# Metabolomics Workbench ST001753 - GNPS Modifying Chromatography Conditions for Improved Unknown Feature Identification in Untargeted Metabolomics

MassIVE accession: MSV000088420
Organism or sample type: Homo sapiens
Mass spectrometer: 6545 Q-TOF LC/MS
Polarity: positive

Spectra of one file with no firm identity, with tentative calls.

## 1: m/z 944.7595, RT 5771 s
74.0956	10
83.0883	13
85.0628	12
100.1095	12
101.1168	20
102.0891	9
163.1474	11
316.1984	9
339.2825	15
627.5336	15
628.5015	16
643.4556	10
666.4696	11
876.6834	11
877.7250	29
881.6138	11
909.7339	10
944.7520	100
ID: By mass alone: 163.1474 C12H19+, 74.0956 C4H12N+. Formula: undetermined. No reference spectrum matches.

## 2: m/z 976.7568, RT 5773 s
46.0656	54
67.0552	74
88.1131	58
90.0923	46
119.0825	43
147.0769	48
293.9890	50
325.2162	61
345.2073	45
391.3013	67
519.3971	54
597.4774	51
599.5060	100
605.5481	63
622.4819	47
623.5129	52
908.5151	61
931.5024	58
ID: By mass alone: 90.0923 C4H12NO+, 88.1131 C5H14N+, 67.0552 C5H7+, 46.0656 C2H8N+. Formula: undetermined. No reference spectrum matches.

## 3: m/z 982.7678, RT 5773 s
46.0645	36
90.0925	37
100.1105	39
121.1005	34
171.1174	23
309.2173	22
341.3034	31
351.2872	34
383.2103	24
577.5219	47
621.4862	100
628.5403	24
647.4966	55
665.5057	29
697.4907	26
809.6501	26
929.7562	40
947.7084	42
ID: By mass alone: 171.1174 C13H15+, 121.1005 C9H13+, 46.0645 C2H8N+. Formula: undetermined. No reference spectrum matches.

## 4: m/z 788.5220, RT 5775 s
184.0730	100	C5H15NO4P+
185.0787	8
206.0169	47
207.0135	4
261.2170	5
284.1038	4	C13H19NO4P+
287.2271	3
311.9689	4
463.2161	6
605.4983	4
703.4661	19	C41H68O7P+ (C4H7NO lost)
704.4759	4	C44H67NO4P+ (CH8O4 lost)
788.5131	33	C45H75NO8P+ precursor
ID: Best ion formula, uncertain: C45H75NO8P+. Likely class: Glycerophospholipids.

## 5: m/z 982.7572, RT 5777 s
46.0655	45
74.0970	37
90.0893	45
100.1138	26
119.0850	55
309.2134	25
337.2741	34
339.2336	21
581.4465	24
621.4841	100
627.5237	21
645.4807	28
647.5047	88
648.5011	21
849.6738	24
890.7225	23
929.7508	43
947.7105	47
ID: By mass alone: 119.0850 C9H11+, 74.0970 C4H12N+, 46.0655 C2H8N+. Formula: undetermined. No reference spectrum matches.

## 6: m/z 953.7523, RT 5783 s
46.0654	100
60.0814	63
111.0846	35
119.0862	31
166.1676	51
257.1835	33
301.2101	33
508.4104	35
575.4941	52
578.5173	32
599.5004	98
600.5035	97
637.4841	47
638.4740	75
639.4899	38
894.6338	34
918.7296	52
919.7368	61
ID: By mass alone: 119.0862 C9H11+, 60.0814 C3H10N+, 46.0654 C2H8N+. Formula: undetermined. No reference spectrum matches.

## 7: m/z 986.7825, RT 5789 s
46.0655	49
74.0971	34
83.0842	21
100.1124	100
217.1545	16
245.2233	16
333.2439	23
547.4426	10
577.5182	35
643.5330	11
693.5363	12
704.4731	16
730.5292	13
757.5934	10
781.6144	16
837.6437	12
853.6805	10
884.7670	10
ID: By mass alone: 100.1124 C6H14N+, 83.0842 C6H11+, 74.0971 C4H12N+, 46.0655 C2H8N+. Formula: undetermined. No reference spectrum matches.

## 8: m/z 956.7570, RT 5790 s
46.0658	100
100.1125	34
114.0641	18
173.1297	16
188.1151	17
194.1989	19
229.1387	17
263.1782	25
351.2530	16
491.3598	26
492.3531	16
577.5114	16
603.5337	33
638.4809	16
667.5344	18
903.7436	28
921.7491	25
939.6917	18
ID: By mass alone: 100.1125 C6H14N+, 46.0658 C2H8N+. Formula: undetermined. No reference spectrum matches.

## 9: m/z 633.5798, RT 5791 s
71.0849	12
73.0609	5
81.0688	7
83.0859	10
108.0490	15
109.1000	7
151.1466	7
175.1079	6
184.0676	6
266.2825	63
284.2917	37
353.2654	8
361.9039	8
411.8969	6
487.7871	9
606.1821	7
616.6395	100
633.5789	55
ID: By mass alone: 83.0859 C6H11+, 71.0849 C5H11+. Formula: undetermined. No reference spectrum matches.

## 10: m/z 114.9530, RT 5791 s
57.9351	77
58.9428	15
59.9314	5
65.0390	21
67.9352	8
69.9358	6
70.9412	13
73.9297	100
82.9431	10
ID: Likely inorganic or metal-containing ion.

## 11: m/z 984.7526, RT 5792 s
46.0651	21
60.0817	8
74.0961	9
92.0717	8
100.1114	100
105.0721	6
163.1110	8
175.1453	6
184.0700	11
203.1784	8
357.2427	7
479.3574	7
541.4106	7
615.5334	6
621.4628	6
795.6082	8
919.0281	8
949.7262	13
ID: By mass alone: 100.1114 C6H14N+, 92.0717 C3H10NO2+, 74.0961 C4H12N+, 60.0817 C3H10N+, 46.0651 C2H8N+. Formula: undetermined. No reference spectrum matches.

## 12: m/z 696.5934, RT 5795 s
99.0803	7	C6H11O+
133.0975	13
175.1490	14	C13H19+
208.2104	6
217.9890	13
229.1886	6
233.2209	5
243.2091	14	C18H27+
259.2356	11
261.2518	8
277.2102	6
288.2716	5
294.2053	6	C17H28NO3+
310.1175	11
369.3497	100	C27H45+
370.3528	10
492.4637	7
680.3854	6
ID: Likely the lipid CE 18:3;O2 (C45H74O4, [M+NH4]+).

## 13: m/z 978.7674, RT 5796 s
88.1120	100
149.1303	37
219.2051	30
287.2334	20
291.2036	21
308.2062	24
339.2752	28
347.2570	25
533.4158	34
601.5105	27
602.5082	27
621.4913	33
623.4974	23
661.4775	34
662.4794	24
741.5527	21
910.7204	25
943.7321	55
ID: Mass differences fit H2O + NH3 to 943.7321. By mass alone: 88.1120 C5H14N+. Formula: undetermined. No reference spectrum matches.

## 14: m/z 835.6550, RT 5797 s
46.0658	9	C2H8N+
57.0690	5	C4H9+
86.0944	5
87.0542	8	C3H7N2O+
184.0719	43	C5H15NO4P+
227.9975	7
241.1937	5	C18H25+
260.2057	5
313.2709	6
361.2708	5
521.4579	6	C33H61O4+
524.4715	11
537.4191	5
575.5073	4
768.4650	7
801.6807	12
804.3702	6
835.6479	100	C45H92N2O9P+ precursor
ID: A weak lead: PS O-39:1, C45H88NO9P, [M+NH4]+.

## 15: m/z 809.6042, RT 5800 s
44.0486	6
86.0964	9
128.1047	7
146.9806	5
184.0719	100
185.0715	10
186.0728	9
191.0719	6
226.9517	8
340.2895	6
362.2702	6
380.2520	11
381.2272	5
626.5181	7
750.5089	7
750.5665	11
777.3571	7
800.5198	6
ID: By mass alone: 86.0964 C5H12N+, 44.0486 C2H6N+. Formula: undetermined. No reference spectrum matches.

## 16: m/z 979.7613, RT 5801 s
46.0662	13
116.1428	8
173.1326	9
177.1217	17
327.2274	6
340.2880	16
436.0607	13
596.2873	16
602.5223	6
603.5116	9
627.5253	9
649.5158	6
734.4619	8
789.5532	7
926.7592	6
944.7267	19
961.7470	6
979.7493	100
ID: Mass differences fit H2O to 961.7470, H2O + NH3 to 944.7267. By mass alone: 173.1326 C13H17+, 116.1428 C7H18N+, 46.0662 C2H8N+. Formula: undetermined. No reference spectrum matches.

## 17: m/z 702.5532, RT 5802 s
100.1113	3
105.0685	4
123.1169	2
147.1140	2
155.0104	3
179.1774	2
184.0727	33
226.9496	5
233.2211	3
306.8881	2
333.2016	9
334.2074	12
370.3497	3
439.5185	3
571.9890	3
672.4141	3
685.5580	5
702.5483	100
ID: By mass alone: 123.1169 C9H15+, 100.1113 C6H14N+. Formula: undetermined. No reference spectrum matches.

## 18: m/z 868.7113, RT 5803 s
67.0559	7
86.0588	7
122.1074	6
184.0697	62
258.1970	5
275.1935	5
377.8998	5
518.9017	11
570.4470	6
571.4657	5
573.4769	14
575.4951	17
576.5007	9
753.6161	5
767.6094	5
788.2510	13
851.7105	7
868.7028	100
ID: By mass alone: 86.0588 C4H8NO+. Formula: undetermined. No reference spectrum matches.

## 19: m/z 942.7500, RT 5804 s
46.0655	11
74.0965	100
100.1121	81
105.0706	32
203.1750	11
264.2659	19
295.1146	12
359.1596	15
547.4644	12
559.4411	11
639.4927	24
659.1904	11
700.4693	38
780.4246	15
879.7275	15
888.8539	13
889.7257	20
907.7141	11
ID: Mass differences fit H2O + NH3 to 907.7141. By mass alone: 105.0706 C8H9+, 100.1121 C6H14N+, 74.0965 C4H12N+, 46.0655 C2H8N+. Formula: undetermined. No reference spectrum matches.

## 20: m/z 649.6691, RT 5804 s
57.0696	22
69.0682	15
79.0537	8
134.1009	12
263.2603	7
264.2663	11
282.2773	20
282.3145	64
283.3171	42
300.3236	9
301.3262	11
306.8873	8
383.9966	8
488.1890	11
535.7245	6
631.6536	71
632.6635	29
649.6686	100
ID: By mass alone: 79.0537 C6H7+, 57.0696 C4H9+. Formula: undetermined. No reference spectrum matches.

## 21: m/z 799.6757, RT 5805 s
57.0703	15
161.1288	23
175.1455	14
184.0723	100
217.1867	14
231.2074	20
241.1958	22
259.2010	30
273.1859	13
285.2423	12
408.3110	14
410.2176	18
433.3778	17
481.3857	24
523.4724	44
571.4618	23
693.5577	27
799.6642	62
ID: By mass alone: 57.0703 C4H9+. Formula: undetermined. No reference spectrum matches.

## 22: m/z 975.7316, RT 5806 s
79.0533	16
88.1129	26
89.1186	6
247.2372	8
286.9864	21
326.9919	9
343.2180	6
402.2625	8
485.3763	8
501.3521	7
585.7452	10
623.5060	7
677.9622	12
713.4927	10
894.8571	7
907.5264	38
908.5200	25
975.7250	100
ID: By mass alone: 88.1129 C5H14N+. Formula: undetermined. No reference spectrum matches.

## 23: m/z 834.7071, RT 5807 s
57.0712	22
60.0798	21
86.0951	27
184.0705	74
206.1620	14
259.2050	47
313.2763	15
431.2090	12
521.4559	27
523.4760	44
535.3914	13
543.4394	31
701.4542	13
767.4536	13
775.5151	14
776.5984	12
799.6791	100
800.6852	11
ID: By mass alone: 86.0951 C5H12N+, 60.0798 C3H10N+. Formula: undetermined. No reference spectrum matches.

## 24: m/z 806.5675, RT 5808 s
69.0710	7	C5H9+
71.0837	7
86.0979	14
98.9834	7	H4O4P+
184.0730	72	C5H15NO4P+
191.0685	42
206.0185	37
256.2592	6
495.4391	10	C31H59O4+
507.4009	17	C31H55O5+
577.5103	10
587.4553	7
603.5121	8
623.4817	18
669.5084	6
747.4912	26	C43H72O8P+ (C3H9N lost)
748.4905	10	C42H71NO8P+ (C4H10 lost)
806.5652	100	C46H81NO8P+ precursor
ID: Ion C46H81NO8P+, likely [M+H]+ of C46H80NO8P; structure open. Likely class: Glycerophospholipids.

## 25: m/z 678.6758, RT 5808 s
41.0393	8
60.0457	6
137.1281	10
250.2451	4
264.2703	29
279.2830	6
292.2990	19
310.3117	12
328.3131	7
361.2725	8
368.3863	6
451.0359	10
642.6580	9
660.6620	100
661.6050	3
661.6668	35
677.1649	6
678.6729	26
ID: Mass differences fit H2O to 660.6620. By mass alone: 41.0393 C3H5+. Formula: undetermined. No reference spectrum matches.
